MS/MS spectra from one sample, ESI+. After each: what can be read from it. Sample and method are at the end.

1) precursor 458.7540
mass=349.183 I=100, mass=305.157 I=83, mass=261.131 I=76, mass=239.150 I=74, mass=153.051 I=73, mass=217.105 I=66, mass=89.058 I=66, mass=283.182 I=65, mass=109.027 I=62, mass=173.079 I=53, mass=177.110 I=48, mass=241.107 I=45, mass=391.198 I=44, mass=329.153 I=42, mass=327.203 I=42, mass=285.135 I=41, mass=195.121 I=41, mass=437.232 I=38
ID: Fragments with one fitting formula: 89.058 C4H9O2+. Eluted at 3.1 min.

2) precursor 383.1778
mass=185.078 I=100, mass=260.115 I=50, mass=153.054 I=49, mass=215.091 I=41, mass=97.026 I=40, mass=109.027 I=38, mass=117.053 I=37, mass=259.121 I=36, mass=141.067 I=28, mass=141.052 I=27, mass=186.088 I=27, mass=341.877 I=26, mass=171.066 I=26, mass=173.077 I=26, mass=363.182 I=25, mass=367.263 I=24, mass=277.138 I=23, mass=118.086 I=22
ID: Fragments with one fitting formula: 118.086 C5H12NO2+, 117.053 C5H9O3+. Eluted at 2.1 min.

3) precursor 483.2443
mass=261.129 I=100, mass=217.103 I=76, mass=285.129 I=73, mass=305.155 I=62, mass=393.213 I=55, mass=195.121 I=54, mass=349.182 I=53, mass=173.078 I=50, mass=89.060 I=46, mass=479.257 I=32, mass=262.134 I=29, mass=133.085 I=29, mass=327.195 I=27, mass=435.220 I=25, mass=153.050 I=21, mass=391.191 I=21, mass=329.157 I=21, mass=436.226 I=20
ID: Fragments with one fitting formula: 89.060 C4H9O2+. Eluted at 3.2 min.

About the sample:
Organism or sample type: Homo sapiens
MS platform: maXis
Run details: clinical group: healthy; extract: ethanol-water 1:1; method: C18 reverse phase, ESI positive, maXis; material: facial skin swab
Study: Shiseido skin samples
